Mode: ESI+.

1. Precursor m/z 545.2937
55.055,97 <C4H7+>; 56.050,49 <C3H6N+>; 70.065,346 <C4H8N+>; 72.081,1000 <C4H10N+>; 74.060,39; 84.044,332 <C4H6NO+>; 84.081,91 <C5H10N+>; 86.096,581 <C5H12N+>; 87.055,176 <C3H7N2O+>; 102.055,431 <C4H8NO2+>; 110.071,111 <C5H8N3+>; 115.050,226 <C4H7N2O2+>; 129.102,105 <C6H13N2O+>; 130.050,107 <C5H8NO3+>; 132.102,162 <C6H14NO2+>; 141.066,100 <C6H9N2O2+>; 143.118,56 <C7H15N2O+>; 155.082,64 <C7H11N2O2+>; 157.097,265 <C7H13N2O2+>; 159.077,96 <C6H11N2O3+>; 170.045,52 <C7H8NO4+>; 183.113,43 <C9H15N2O2+>; 187.072,194 <C7H11N2O4+>; 201.087,146 <C8H13N2O4+>; 203.139,83 <C9H19N2O3+>; 214.119,157 <C9H16N3O3+>; 244.093,179 <C9H14N3O5+>; 258.109,94 <C10H16N3O5+>; 315.130,189 <C12H19N4O6+>; 315.166,75 <C13H23N4O5+>; 325.151,57 <C14H21N4O5+>; 343.161,230 <C14H23N4O6+>; 386.204,95 <C16H28N5O6+>; 396.188,45 <C17H26N5O6+>; 414.199,179 <C17H28N5O7+>; 545.291,190 <C23H41N6O9+ (precursor)>
Assignment: Ion C23H41N6O9+, likely [M+H]+ of C23H40N6O9; structure open. (p = 0.71). Elutes at 2.3 min.

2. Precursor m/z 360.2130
56.050,27; 69.070,53 <C5H9+>; 70.029,21; 70.065,287 <C4H8N+>; 72.081,132 <C4H10N+>; 73.028,30; 84.044,23; 84.081,37; 86.096,1000 <C5H12N+>; 87.100,32; 88.039,107 <C3H6NO2+>; 96.081,23; 98.024,34; 100.039,19; 102.055,34; 104.053,24; 109.101,17; 113.107,26; 116.071,34; 120.081,95 <C8H10N+>; 132.102,100 <C6H14NO2+>; 138.091,46 <C8H12NO+>; 141.102,104 <C7H13N2O+>; 155.118,29; 156.102,120 <C8H14NO2+>; 166.086,20; 183.113,72 <C9H15N2O2+>; 184.097,35; 201.123,941 <C9H17N2O3+>; 213.124,21; 215.139,71 <C10H19N2O3+>; 217.134,22; 229.118,310 <C10H17N2O4+>; 229.153,47; 243.134,33; 245.129,19
Assignment: Tentatively Asp-Leu-Ile, CCC(C)C(NC(=O)C(CC(C)C)NC(=O)C(N)CC(=O)O)C(=O)O or a related isomer (C16H29N3O6, [M+H]+). Class: Polypeptides. (p = 0.51). Elutes at 2.4 min.
Structure candidates for C16H29N3O6 [M+H]+, most likely first: 11% Asp-Ile-Ile, CCC(C)C(NC(=O)C(NC(=O)C(N)CC(=O)O)C(C)CC)C(=O)O; 8% Asp-Leu-Ile, CCC(C)C(NC(=O)C(CC(C)C)NC(=O)C(N)CC(=O)O)C(=O)O; 7% Asp-Leu-Leu, CC(C)CC(NC(=O)C(CC(C)C)NC(=O)C(N)CC(=O)O)C(=O)O; 7% Asp-Ile-Leu, CCC(C)C(NC(=O)C(N)CC(=O)O)C(=O)NC(CC(C)C)C(=O)O; 67% not listed

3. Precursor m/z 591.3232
69.070,97 <C5H9+>; 70.065,769 <C4H8N+>; 72.081,327 <C4H10N+>; 84.044,92 <C4H6NO+>; 84.081,79 <C5H10N+>; 86.096,1000 <C5H12N+>; 110.060,75 <C6H8NO+>; 110.071,84 <C5H8N3+>; 116.071,531 <C5H10NO2+>; 120.081,302 <C8H10N+>; 136.076,94 <C8H10NO+>; 138.055,122 <C7H8NO2+>; 152.070,63 <C8H10NO2+>; 155.118,82 <C8H15N2O+>; 168.066,66 <C8H10NO3+>; 173.128,101 <C8H17N2O2+>; 186.076,65 <C8H12NO4+>; 204.087,268 <C8H14NO5+>; 212.128,61 <C11H18NO3+>; 221.128,84 <C12H17N2O2+>; 229.155,233 <C11H21N2O3+>; 251.139,354 <C13H19N2O3+>; 263.139,184 <C14H19N2O3+>; 265.155,108 <C14H21N2O3+>; 279.134,163 <C14H19N2O4+>; 281.149,289 <C14H21N2O4+>; 293.150,109 <C15H21N2O4+>; 299.160,291 <C14H23N2O5+>; 309.144,187 <C15H21N2O5+>; 317.170,154 <C14H25N2O6+>; 327.155,140 <C15H23N2O6+>; 345.165,131 <C15H25N2O7+>; 392.218,161; 422.228,238; 440.237,122; 458.250,105 <C21H36N3O8+>
Assignment: Ion C26H47N4O11+, likely [M+H]+ of C26H46N4O11; structure open. (p = 0.73). Elutes at 2.4 min.

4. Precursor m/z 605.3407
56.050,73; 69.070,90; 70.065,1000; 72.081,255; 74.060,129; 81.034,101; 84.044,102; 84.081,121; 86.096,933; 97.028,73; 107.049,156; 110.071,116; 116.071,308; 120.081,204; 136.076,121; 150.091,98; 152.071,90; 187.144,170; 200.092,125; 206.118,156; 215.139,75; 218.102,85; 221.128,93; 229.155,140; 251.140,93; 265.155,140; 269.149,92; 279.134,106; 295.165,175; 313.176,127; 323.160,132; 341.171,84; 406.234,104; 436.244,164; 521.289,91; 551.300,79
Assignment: Low-mass fragments fit 152.071 C8H10NO2+, 150.091 C9H12NO+, 136.076 C8H10NO+, 120.081 C8H10N+, 116.071 C5H10NO2+, 110.071 C5H8N3+, 107.049 C7H7O+, 97.028 C5H5O2+, 86.096 C5H12N+, 84.081 C5H10N+, 84.044 C4H6NO+, 81.034 C5H5O+, 74.060 C3H8NO+, 72.081 C4H10N+, 70.065 C4H8N+, 69.070 C5H9+, 56.050 C3H6N+. Often a marker: 120.081 (phenylalanine immonium), 86.096 (leucine or isoleucine immonium), 70.065 (proline immonium); isomers are possible. Formula candidates: C30H50N2NaO9+ (96% of fragment height). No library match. Elutes at 2.4 min.

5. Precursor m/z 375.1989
55.054,15; 60.080,11; 67.054,19; 69.069,26 <C5H9+>; 70.065,38; 72.081,26; 79.054,15; 81.070,32 <C6H9+>; 84.081,23; 85.028,31 <C4H5O2+>; 86.096,53; 87.100,12; 88.039,9; 91.054,14; 93.070,26 <C7H9+>; 95.049,9; 95.086,27 <C7H11+>; 97.065,10; 105.070,15; 107.086,22; 109.065,9; 109.101,20; 119.086,13; 120.081,28; 121.084,10; 121.101,14; 135.117,16; 136.120,9; 170.118,10; 175.075,9; 234.168,11; 303.178,603 <C13H28NaO6+ loss of C3H4O2>; 317.193,20; 321.243,16; 357.250,14; 375.199,1000 <C16H32NaO8+ (precursor)>
Assignment: Tentative composition C16H32NaO8+. Another ion of the same compound would help confirm this. (p = 0.59). Elutes at 2.5 min.

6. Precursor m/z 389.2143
79.053,26 <C6H7+>; 81.069,34; 91.053,40; 93.069,41; 95.084,34; 105.070,28 <C8H9+>; 107.049,47 <C7H7O+>; 121.065,63 <C8H9O+>; 130.065,32; 135.044,28 <C8H7O2+>; 137.060,69 <C8H9O2+>; 149.060,169 <C9H9O2+>; 150.068,25; 153.055,25 <C8H9O3+>; 161.060,221 <C10H9O2+>; 175.075,26 <C11H11O2+>; 181.050,83 <C9H9O4+>; 195.065,87 <C10H11O4+>; 203.070,121; 221.059,30; 225.091,37; 229.051,42; 247.061,30; 253.086,60; 283.097,43; 285.112,115; 311.091,117; 317.161,26; 317.193,624 <C14H30NaO6+ loss of C3H4O2>; 325.107,29; 327.123,104; 331.209,60 <C15H32NaO6+ loss of C2H2O2>; 353.247,59; 371.112,247; 371.257,58; 389.215,1000 <C17H34NaO8+ (precursor)>
Assignment: Ion C17H34NaO8+, likely [M+Na]+ of C17H34O8; structure open. Another ion of the same compound would help confirm this. (p = 0.71). Elutes at 2.6 min.

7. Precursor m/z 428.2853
55.055,23; 57.034,29; 59.049,1000 <C3H7O+>; 60.081,23; 67.054,41 <C5H7+>; 69.070,22; 70.065,64; 72.081,32; 79.054,24; 81.070,37; 84.081,34; 85.028,73 <C4H5O2+>; 86.096,36; 89.060,42 <C4H9O2+>; 91.054,21; 93.070,34; 95.085,33; 103.039,23; 103.075,108 <C5H11O2+>; 105.070,31; 107.086,30; 109.101,24; 116.071,23; 117.091,52 <C6H13O2+>; 118.086,26; 119.085,20; 120.081,20; 121.101,24; 130.050,20; 131.070,742 <C6H11O3+>; 133.101,20; 137.060,21; 189.112,40; 273.124,20; 384.274,67; 411.259,35
Assignment: Ion C19H42NO9+, likely [M+NH4]+ of C19H38O9; structure open. (p = 0.83). Elutes at 2.6 min.

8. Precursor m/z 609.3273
70.065,20; 79.054,11; 86.096,18; 96.081,25; 110.096,14; 116.071,12; 120.081,74 <C8H10N+>; 121.089,33; 124.076,227 <C7H10NO+>; 134.096,19; 136.076,45 <C8H10NO+>; 136.112,18; 138.091,78 <C8H12NO+>; 162.091,22; 164.070,92 <C9H10NO2+>; 180.102,1000 <C10H14NO2+>; 181.105,16; 182.081,28; 190.123,32; 257.128,16; 287.139,48 <C16H19N2O3+>; 303.170,473 <C17H23N2O3+>; 317.150,31; 347.160,12; 484.244,87 <C26H34N3O6+>
Assignment: Ion C33H45N4O7+, likely [M+H]+ of C33H44N4O7; structure open. Class: Tetrapyrroles and derivatives. (p = 0.85). Elutes at 2.6 min.
Structure candidates for C33H44N4O7 [M+H]+, most likely first: 30% CCC1=C(C)C(Cc2[nH]c(Cc3[nH]c(CC4NC(=O)C(C)=C4CCO)c(C)c3CCC(=O)O)c(CCC(=O)O)c2C)NC1=O; 4% CC=C1C(=O)NC(Cc2[nH]c(Cc3[nH]c(=CC4NC(=O)C(C)C4CC)c(=CO)c3CCC(=O)O)c(CCC(=O)O)c2C)C1C; 4% CCC1C(=O)NC(Cc2[nH]c(Cc3[nH]c(C=C4NC(=O)C(C)C4CC)c(C)c3CCC(=O)O)c(CCC(=O)O)c2C)C1=CO; 62% not listed

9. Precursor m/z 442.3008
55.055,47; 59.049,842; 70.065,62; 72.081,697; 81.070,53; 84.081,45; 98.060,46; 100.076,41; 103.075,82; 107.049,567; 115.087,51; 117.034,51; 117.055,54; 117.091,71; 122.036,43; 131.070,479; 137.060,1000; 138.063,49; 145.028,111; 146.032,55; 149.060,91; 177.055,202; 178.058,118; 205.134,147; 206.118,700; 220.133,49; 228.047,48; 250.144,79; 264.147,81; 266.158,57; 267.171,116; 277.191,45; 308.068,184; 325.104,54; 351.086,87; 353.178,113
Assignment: Formula candidates: C20H44NO9+ (72% of fragment height). Under C20H44NO9+: peaks explained: 220.133 C13H18NO2+, 206.118 C12H16NO2+, 177.055 C10H9O3+, 149.060 C9H9O2+, 145.028 C9H5O2+, 137.060 C8H9O2+, 131.070 C6H11O3+, 117.091 C6H13O2+, 117.055 C5H9O3+, 117.034 C8H5O+, 107.049 C7H7O+, 103.075 C5H11O2+, 81.070 C6H9+, 59.049 C3H7O+, 55.055 C4H7+. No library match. Elutes at 2.6 min.

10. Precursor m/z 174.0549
84.044,24; 86.096,106; 87.100,26; 91.055,20; 114.055,22; 115.076,21; 118.065,57 <C8H8N+ loss of C2O2>; 128.049,93 <C9H6N+ loss of CH2O2>; 128.070,26; 128.107,42; 132.044,64 <C8H6NO+ loss of C2H2O>; 132.081,54; 132.102,21; 145.089,17; 146.060,1000 <C9H8NO+ loss of CO>; 146.096,45; 156.066,13; 159.104,16; 174.054,45 <C10H8NO2+ (precursor)>
Assignment: [M+H]+ of C10H7NO2; best candidate, uncertain: 2-quinolinecarboxylic acid, O=C(O)c1ccc2ccccc2n1. (p = 0.69). Elutes at 3.5 min.
Structure candidates for C10H7NO2 [M+H]+, most likely first: 69% 2-quinolinecarboxylic acid, O=C(O)c1ccc2ccccc2n1; 31% not listed

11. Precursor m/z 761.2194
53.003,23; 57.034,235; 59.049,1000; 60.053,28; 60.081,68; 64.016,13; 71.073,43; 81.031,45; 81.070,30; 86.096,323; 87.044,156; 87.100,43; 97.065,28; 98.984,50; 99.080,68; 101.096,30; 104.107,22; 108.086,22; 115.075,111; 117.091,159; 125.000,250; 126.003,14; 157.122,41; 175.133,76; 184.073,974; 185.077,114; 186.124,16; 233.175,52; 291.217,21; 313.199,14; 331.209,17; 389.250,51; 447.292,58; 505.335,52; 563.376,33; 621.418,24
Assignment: Low-mass fragments fit 117.091 C6H13O2+, 115.075 C6H11O2+, 99.080 C6H11O+, 87.044 C4H7O2+, 86.096 C5H12N+, 60.081 C3H10N+, 59.049 C3H7O+, 57.034 C3H5O+. No confident formula. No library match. Elutes at 4.6 min.

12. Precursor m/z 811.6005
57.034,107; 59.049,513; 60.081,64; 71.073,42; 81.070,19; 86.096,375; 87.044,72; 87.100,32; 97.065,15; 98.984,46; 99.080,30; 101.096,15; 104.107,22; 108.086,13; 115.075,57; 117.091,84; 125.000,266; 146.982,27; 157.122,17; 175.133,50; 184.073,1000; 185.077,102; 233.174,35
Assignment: Low-mass fragments fit 117.091 C6H13O2+, 115.075 C6H11O2+, 87.044 C4H7O2+, 86.096 C5H12N+, 60.081 C3H10N+, 59.049 C3H7O+, 57.034 C3H5O+. No confident formula. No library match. Elutes at 4.9 min.

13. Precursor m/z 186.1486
55.055,152 <C4H7+>; 56.050,268 <C3H6N+>; 57.070,142 <C4H9+>; 58.065,93 <C3H8N+>; 59.061,113; 62.929,196; 69.070,109 <C5H9+>; 70.065,207 <C4H8N+>; 72.081,388 <C4H10N+>; 81.070,92 <C6H9+>; 84.044,337 <C4H6NO+>; 84.081,202 <C5H10N+>; 86.060,76 <C4H8NO+>; 86.096,172 <C5H12N+>; 96.044,39; 98.060,147 <C5H8NO+ loss of C5H12O>; 98.097,77 <C6H12N+ loss of C4H8O2>; 103.956,71; 110.071,138; 112.076,78 <C6H10NO+ loss of C4H10O>; 114.055,42 <C5H8NO2+ loss of C5H12>; 121.966,178; 126.055,336; 138.055,148; 140.071,129; 140.107,110 <C8H14NO+ loss of C2H6O>; 140.118,96; 140.143,1000 <C9H18N+ loss of CH2O2>; 144.066,110; 144.982,156; 145.050,75; 146.059,72; 159.067,82; 162.992,369; 168.065,72; 186.149,683 <C10H20NO2+ (precursor)>
Assignment: Ion C10H20NO2+, likely [M+H]+ of C10H19NO2; structure open. (p = 0.80). Elutes at 5.5 min.
Structure candidates for C10H19NO2 [M+H]+, most likely first: 5% 3-methyl-2-(pent-4-enylamino)butanoic acid, C=CCCCNC(C(=O)O)C(C)C; 5% 2-(cyclopentylamino)-3-methylbutanoic acid, CC(C)C(NC1CCCC1)C(=O)O; 4% 3-methyl-2-(3-methylbut-2-enylamino)butanoic acid, CC(C)=CCNC(C(=O)O)C(C)C; 86% not listed

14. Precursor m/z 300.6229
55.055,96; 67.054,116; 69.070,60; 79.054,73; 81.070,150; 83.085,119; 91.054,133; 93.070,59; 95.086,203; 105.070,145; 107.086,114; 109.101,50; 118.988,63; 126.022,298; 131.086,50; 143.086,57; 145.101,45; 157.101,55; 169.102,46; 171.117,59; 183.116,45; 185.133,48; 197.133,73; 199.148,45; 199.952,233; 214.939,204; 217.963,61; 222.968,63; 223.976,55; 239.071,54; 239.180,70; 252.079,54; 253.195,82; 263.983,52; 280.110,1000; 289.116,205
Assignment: Low-mass fragments fit 95.086 C7H11+, 93.070 C7H9+, 91.054 C7H7+, 83.085 C6H11+, 81.070 C6H9+, 79.054 C6H7+, 69.070 C5H9+, 67.054 C5H7+, 55.055 C4H7+. No confident formula. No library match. Elutes at 5.8 min.

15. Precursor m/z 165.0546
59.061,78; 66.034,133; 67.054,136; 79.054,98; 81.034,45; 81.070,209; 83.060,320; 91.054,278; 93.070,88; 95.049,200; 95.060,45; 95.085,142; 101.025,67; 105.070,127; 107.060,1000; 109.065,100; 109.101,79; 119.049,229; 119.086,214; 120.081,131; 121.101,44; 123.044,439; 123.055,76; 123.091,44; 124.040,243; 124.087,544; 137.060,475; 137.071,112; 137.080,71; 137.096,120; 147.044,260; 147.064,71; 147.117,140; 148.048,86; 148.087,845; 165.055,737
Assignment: Losses from the precursor: H2O to 147.044, CO to 137.060, C2H2O to 123.044, C2H2O3 to 91.054. Low-mass fragments fit 124.040 C6H6NO2+, 123.055 C6H7N2O+, 123.044 C7H7O2+, 109.065 C7H9O+, 107.060 C6H7N2+, 105.070 C8H9+, 95.049 C6H7O+, 93.070 C7H9+, 91.054 C7H7+, 83.060 C4H7N2+, 79.054 C6H7+, 67.054 C5H7+, 59.061 C2H7N2+. Often a marker: 91.054 (benzyl or tropylium); isomers are possible. No confident formula. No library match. Elutes at 5.8 min.

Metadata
Organism: Mus musculus
MS platform: Q Exactive
Preparation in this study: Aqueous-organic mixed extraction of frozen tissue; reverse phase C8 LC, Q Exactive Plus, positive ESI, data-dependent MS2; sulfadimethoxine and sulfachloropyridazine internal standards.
This injection: material: colon contents; method: reverse phase C8, positive ESI, Q Exactive Plus, ddMS2; time: 12 days post infection; treatment: uninfected control
Title: Mice GIMap Large-Intestine Positive
MassIVE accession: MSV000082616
